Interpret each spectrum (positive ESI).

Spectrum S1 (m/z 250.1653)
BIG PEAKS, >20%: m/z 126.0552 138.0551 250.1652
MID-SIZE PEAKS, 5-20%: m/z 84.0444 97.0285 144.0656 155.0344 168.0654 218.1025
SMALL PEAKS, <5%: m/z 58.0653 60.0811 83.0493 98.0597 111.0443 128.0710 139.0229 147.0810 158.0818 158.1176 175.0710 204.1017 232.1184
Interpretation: Fragments with one fitting formula: 158.1176 C8H16NO2+, 60.0811 C3H10N+, 58.0653 C3H8N+. No confident formula. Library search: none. RT = 1.1 min

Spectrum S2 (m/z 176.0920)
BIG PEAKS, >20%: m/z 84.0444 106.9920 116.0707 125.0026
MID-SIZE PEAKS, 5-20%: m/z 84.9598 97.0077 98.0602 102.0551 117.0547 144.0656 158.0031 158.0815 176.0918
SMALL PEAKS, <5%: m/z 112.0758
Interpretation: C7H14NO4+; most likely C7H13NO4 as [M+H]+. No structure assigned. Much of the strong signal is not assigned to this ion. RT = 1.2 min

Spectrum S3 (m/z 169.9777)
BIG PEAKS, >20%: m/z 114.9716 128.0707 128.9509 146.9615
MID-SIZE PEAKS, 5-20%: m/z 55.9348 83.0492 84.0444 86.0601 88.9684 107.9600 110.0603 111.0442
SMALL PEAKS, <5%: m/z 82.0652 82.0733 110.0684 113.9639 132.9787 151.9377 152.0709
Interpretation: Reads as inorganic or metal-containing ion. Confidence 0.80. RT = 1.2 min

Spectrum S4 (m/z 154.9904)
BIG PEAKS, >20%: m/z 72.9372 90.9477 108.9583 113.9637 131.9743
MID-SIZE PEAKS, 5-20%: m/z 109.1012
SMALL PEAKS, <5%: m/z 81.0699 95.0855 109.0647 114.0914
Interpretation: Reads as inorganic or metal-containing ion. Confidence 0.80. RT = 1.3 min

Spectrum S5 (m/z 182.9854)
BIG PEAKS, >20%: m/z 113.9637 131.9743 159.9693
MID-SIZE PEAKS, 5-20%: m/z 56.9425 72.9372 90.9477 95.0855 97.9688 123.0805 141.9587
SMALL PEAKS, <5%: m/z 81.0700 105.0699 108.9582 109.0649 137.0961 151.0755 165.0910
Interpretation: Reads as inorganic or metal-containing ion. This scan alone may not settle the call. Confidence 0.78. RT = 1.4 min

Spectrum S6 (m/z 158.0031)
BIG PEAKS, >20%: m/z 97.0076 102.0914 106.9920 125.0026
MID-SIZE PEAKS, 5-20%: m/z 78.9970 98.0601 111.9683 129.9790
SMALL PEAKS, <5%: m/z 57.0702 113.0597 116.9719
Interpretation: No confident formula. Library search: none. RT = 1.4 min

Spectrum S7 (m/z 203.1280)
BIG PEAKS, >20%: m/z 55.0546 [C4H7+ (C6H12O4 lost)] 83.0855 [C6H11+ (C4H8O4 lost)] 97.1012 [C7H13+ (C3H6O4 lost)] 107.0855 [C8H11+ (C2H8O4 lost)] 125.0961 [C8H13O+ (C2H6O3 lost)] 203.1280 [C10H19O4+ (precursor)]
MID-SIZE PEAKS, 5-20%: m/z 69.0700 [C5H9+ (C5H10O4 lost)] 79.0542 [C6H7+ (C4H12O4 lost)] 81.0700 [C6H9+ (C4H10O4 lost)] 93.0700 [C7H9+ (C3H10O4 lost)] 95.0855 [C7H11+ (C3H8O4 lost)] 111.0804 [C7H11O+ (C3H8O3 lost)] 121.1012 [C9H13+ (CH6O4 lost)] 135.0807 [C9H11O+ (CH8O3 lost)] 139.1119 [C9H15O+ (CH2O2 + H2O lost)] 153.0910 [C9H13O2+ (CH6O2 lost)] 157.1012 157.1227 [C9H17O2+ (CH2O2 lost)] 161.0596 175.0761 189.1122 [C9H17O4+ (CH2 lost)]
SMALL PEAKS, <5%: m/z 119.0855 [C9H11+ (CH8O4 lost)]
Interpretation: [M+H]+ of C10H18O4; a weak lead is COC(=O)CCCCCCCC(=O)O or something close to it. Confidence 0.51. RT = 1.4 min.
Possible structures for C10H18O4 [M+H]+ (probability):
- COC(=O)CCCCCCCC(=O)O (38%)
- Sebacic acid, O=C(O)CCCCCCCCC(=O)O (9%)
- other (53%)

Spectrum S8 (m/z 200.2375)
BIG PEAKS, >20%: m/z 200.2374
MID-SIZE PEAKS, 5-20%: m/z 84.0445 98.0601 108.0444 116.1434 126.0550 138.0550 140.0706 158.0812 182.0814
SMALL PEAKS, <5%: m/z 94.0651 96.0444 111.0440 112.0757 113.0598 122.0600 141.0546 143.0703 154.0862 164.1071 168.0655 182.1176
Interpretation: Tentative composition C13H30N+. This scan alone may not settle the call. RT = 1.4 min

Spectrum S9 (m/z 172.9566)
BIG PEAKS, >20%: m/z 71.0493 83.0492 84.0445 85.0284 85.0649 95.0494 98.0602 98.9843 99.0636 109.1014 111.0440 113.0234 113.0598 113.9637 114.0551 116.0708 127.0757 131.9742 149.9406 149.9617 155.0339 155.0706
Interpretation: Reads as inorganic or metal-containing ion. This scan alone may not settle the call. Confidence 0.78. RT = 1.4 min

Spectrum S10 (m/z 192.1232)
BIG PEAKS, >20%: m/z 74.0601 [C3H8NO+ (C5H10O3 lost)] 98.0600 [C5H8NO+ (C3H10O3 lost)] 118.0863 [C5H12NO2+ (C3H6O2 lost)] 119.0493 128.0193 160.0970 [C7H14NO3+ (CH4O lost)] 192.1234 [C8H18NO4+ (precursor)]
MID-SIZE PEAKS, 5-20%: m/z 72.0445 [C3H6NO+ (C5H12O3 lost)] 84.0444 [C4H6NO+ (C4H12O3 lost)] 85.0284 [C4H5O2+ (C4H13NO2 lost)] 86.0601 [C4H8NO+ (C4H10O3 lost)] 97.0649 [C6H9O+ (C2H9NO3 lost)] 100.0757 [C5H10NO+ (C3H8O3 lost)] 102.0551 [C4H8NO2+ (C4H10O2 lost)] 142.0866 [C7H12NO2+ (CH6O2 lost)] 146.0300
SMALL PEAKS, <5%: m/z 88.0758
Interpretation: C8H18NO4+; most likely C8H17NO4 as [M+H]+. No structure assigned. Confidence 0.87. RT = 1.5 min

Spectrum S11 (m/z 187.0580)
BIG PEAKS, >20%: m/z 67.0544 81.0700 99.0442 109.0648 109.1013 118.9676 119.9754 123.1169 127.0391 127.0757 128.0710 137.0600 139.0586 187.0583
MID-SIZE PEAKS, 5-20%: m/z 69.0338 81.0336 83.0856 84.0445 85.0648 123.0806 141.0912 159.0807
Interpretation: Tentative composition C6H12NaO5+. The call may need more than this one scan. Much of the strong signal is not assigned to this ion. RT = 1.6 min

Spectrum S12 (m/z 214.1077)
BIG PEAKS, >20%: m/z 122.0966 [C8H12N+ (C2H4O4 lost)] 141.0005 149.9405 168.1019 [C9H14NO2+ (CH2O2 lost)] 214.1074 [C10H16NO4+ (precursor)]
MID-SIZE PEAKS, 5-20%: m/z 74.0238 [C2H4NO2+ (C8H12O2 lost)] 80.0495 [C5H6N+ (C5H10O4 lost)] 84.0446 [C4H6NO+ (C6H10O3 lost)] 90.9033 95.0492 [C6H7O+ (C4H9NO3 lost)] 126.0552 [C6H8NO2+ (C4H8O2 lost)] 130.1231 [C7H16NO+ (C3O3 lost)] 131.9300 150.0915 [C9H12NO+ (CH2O2 + H2O lost)] 154.0863 [C8H12NO2+ (C2H4O2 lost)] 167.9511 196.0974 [C10H14NO3+ (H2O lost)]
SMALL PEAKS, <5%: m/z 95.0855 [C7H11+ (C3H5NO4 lost)] 112.0394 [C5H6NO2+ (C5H10O2 lost)] 140.0707 [C7H10NO2+ (C3H6O2 lost)] 158.0274 172.9775
Interpretation: Composition C10H16NO4+; not identified further. Confidence 1.00. RT = 1.6 min

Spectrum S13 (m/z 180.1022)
BIG PEAKS, >20%: m/z 180.1020 [C10H14NO2+ (precursor)]
MID-SIZE PEAKS, 5-20%: m/z 56.9651 120.0809 [C8H10N+ (C2H4O2 lost)] 121.0887 [C8H11N+•] 162.0915 [C10H12NO+ (H2O lost)]
SMALL PEAKS, <5%: m/z 55.0545 [C4H7+ (C6H7NO2 lost)] 70.9308 80.0828 81.0004 82.0651 [C5H8N+ (C5H6O2 lost)] 110.1043 117.9797 127.8554 134.1046 135.0440 [C8H7O2+ (C2H7N lost)] 151.9504 162.0588 163.0612 177.1766
Interpretation: C10H14NO2+; most likely C10H13NO2 as [M+H]+. No structure assigned. Confidence 0.72. RT = 1.6 min

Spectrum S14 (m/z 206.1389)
BIG PEAKS, >20%: m/z 74.0601 [C3H8NO+ (C6H12O3 lost)] 88.0757 [C4H10NO+ (C5H10O3 lost)] 98.0601 [C5H8NO+ (C4H12O3 lost)] 112.0758 [C6H10NO+ (C3H10O3 lost)] 116.0707 [C5H10NO2+ (C4H10O2 lost)] 142.0864 [C7H12NO2+ (C2H8O2 lost)] 174.1126 [C8H16NO3+ (CH4O lost)] 206.1387 [C9H20NO4+ (precursor)]
MID-SIZE PEAKS, 5-20%: m/z 73.0650 [C4H9O+ (C5H11NO3 lost)] 75.0443 [C3H7O2+ (C6H13NO2 lost)] 84.0444 [C4H6NO+ (C5H14O3 lost)] 84.0809 [C5H10N+ (C4H10O4 lost)] 86.0602 [C4H8NO+ (C5H12O3 lost)] 100.0759 [C5H10NO+ (C4H10O3 lost)] 101.0597 [C5H9O2+ (C4H11NO2 lost)] 102.0552 [C4H8NO2+ (C5H12O2 lost)] 114.0551 156.0658 174.0764
SMALL PEAKS, <5%: m/z 70.0652 [C4H8N+ (C5H12O4 lost)] 114.0914 [C6H12NO+ (C3H8O3 lost)] 132.0658 [C5H10NO3+ (C4H10O lost)]
Interpretation: C9H20NO4+; most likely C9H19NO4 as [M+H]+. No structure assigned. Confidence 0.85. RT = 1.7 min

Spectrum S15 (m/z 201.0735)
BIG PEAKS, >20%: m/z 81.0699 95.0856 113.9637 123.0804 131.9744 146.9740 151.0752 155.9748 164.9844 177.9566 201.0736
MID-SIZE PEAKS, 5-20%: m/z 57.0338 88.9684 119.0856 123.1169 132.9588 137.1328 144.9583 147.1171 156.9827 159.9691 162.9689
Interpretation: Tentative composition C7H14NaO5+. The call may need more than this one scan. Much of the strong signal is not assigned to this ion. RT = 1.7 min

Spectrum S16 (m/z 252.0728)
BIG PEAKS, >20%: m/z 136.0619 [C5H6N5+ protonated adenine] 162.0776 [C7H8N5+ (C2H2O4 lost)] 192.0518 [C7H6N5O2+ (piece *C(Nc1ncnc2[nH]cnc12)C(=O)O)] 206.0673 [C8H8N5O2+ (CH2O2 lost)] 252.0728 [C9H10N5O4+ (precursor)]
MID-SIZE PEAKS, 5-20%: m/z 127.0390 [C6H7O3+ (C3H3N5O lost)] 177.1149 188.0568 [C8H6N5O+ (CH2O2 + H2O lost)] 234.0625 [C9H8N5O3+ (H2O lost)]
SMALL PEAKS, <5%: m/z 113.0233 [C5H5O3+ (C4H5N5O lost)] 148.0620 176.1072
Interpretation: [M+H]+ of C9H9N5O4, probably 2-(9H-purin-6-ylamino)butanedioic acid, O=C(O)CC(Nc1ncnc2[nH]cnc12)C(=O)O. Confidence 0.72. RT = 1.7 min.
Possible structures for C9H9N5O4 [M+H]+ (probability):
- 2-(9H-purin-6-ylamino)butanedioic acid, O=C(O)CC(Nc1ncnc2[nH]cnc12)C(=O)O (72%)
- other (28%)

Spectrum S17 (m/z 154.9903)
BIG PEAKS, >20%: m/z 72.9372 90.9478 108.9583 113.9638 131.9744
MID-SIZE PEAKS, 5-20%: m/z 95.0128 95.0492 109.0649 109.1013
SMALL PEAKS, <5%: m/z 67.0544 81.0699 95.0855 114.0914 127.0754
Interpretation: Reads as inorganic or metal-containing ion. Confidence 0.80. RT = 1.7 min

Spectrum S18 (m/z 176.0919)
BIG PEAKS, >20%: m/z 84.0444 [C4H6NO+ (C3H8O3 lost)] 116.0706 [C5H10NO2+ (C2H4O2 lost)] 125.0026 144.0656 [C6H10NO3+ (CH4O lost)]
MID-SIZE PEAKS, 5-20%: m/z 56.0498 [C3H6N+ (C4H8O4 lost)] 97.0076 106.9920 158.0813 [C7H12NO3+ (H2O lost)] 159.0652 [C7H11O4+ (NH3 lost)] 176.0918 [C7H14NO4+ (precursor)]
SMALL PEAKS, <5%: m/z 158.0031
Interpretation: [M+H]+ of C7H13NO4; best candidate, uncertain: dimethyl 2-aminopentanedioate, COC(=O)CCC(N)C(=O)OC. Confidence 0.69. RT = 1.7 min.
Possible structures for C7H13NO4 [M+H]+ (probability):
- dimethyl 2-aminopentanedioate, COC(=O)CCC(N)C(=O)OC (69%)
- other (31%)

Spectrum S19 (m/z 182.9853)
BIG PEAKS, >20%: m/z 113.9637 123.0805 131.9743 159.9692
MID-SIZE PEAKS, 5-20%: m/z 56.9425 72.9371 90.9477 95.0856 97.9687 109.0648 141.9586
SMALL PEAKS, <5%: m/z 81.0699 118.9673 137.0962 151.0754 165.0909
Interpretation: Reads as inorganic or metal-containing ion. This scan alone may not settle the call. Confidence 0.78. RT = 1.8 min

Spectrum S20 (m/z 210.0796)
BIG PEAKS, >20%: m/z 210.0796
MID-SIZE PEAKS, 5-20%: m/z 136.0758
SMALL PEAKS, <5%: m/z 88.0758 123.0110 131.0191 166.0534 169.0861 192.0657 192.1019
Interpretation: Fragments with one fitting formula: 88.0758 C4H10NO+. No confident formula. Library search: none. RT = 1.8 min

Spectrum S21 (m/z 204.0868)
BIG PEAKS, >20%: m/z 84.0444 [C4H6NO+ (C4H8O4 lost)] 126.0551 [C6H8NO2+ (C2H6O3 lost)] 138.0551 [C7H8NO2+ (CH6O3 lost)] 144.0656 [C6H10NO3+ (C2H4O2 lost)] 181.0110 204.0865 [C8H14NO5+ (precursor)]
MID-SIZE PEAKS, 5-20%: m/z 60.0447 [C2H6NO+ (C6H8O4 lost)] 69.0336 [C4H5O+ (C4H9NO4 lost)] 83.0491 [C5H7O+ (C3H7NO4 lost)] 96.0445 [C5H6NO+ (C3H8O4 lost)] 97.0286 [C5H5O2+ (C3H9NO3 lost)] 98.0602 [C5H8NO+ (C3H6O4 lost)] 111.0443 [C6H7O2+ (C2H7NO3 lost)] 137.0601 142.0501 [C6H8NO3+ (C2H6O2 lost)] 168.0659 [C8H10NO3+ (2 H2O lost)] 168.1022 186.0764 [C8H12NO4+ (H2O lost)]
SMALL PEAKS, <5%: m/z 101.0599 [C5H9O2+ (C3H5NO3 lost)] 109.0288 [C6H5O2+ (C2H9NO3 lost)] 128.0706 [C6H10NO2+ (C2H4O3 lost)] 172.0973
Interpretation: Likely N-acetylglucosamine, CC(=O)NC1C(O)OC(CO)C(O)C1O or a close isomer (C8H15NO6, [M+H-H2O]+). Confidence 0.76. RT = 1.8 min.
Possible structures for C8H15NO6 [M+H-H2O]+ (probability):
- N-acetylglucosamine, CC(=O)NC1C(O)OC(CO)C(O)C1O (44%)
- N-Acetyl-D-Mannosamine, CC(=O)NC(C=O)C(O)C(O)C(O)CO (5%)
- other (51%)

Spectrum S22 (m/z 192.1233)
BIG PEAKS, >20%: m/z 74.0601 [C3H8NO+ (C5H10O3 lost)] 99.0441 [C5H7O2+ (C3H11NO2 lost)] 118.0863 [C5H12NO2+ (C3H6O2 lost)] 119.0492 128.0193 146.0299 160.0968 [C7H14NO3+ (CH4O lost)] 192.1235 [C8H18NO4+ (precursor)]
MID-SIZE PEAKS, 5-20%: m/z 60.0447 [C2H6NO+ (C6H12O3 lost)] 71.0493 [C4H7O+ (C4H11NO3 lost)] 97.0649 [C6H9O+ (C2H9NO3 lost)] 100.0245 100.0758 [C5H10NO+ (C3H8O3 lost)] 104.0707 [C4H10NO2+ (C4H8O2 lost)] 113.0598 [C6H9O2+ (C2H9NO2 lost)] 143.0708 [C7H11O3+ (CH7NO lost)]
SMALL PEAKS, <5%: m/z 66.0421 72.0446 84.0444 [C4H6NO+ (C4H12O3 lost)] 142.0868 [C7H12NO2+ (CH6O2 lost)] 146.0969 164.0706
Interpretation: C8H18NO4+; most likely C8H17NO4 as [M+H]+. No structure assigned. Confidence 0.77. RT = 1.9 min

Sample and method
Listed for the study as a whole: Synechococcus, environmental samples
Mass spectrometer: Q Exactive
Preparation in this study: Positive mode LC-MS/MS on a Q Exactive; marine dissolved organic matter and algal extracts.
Method: positive mode MS/MS, Q Exactive
Dataset: DOM Interlab-LCMS 2021 - lab22
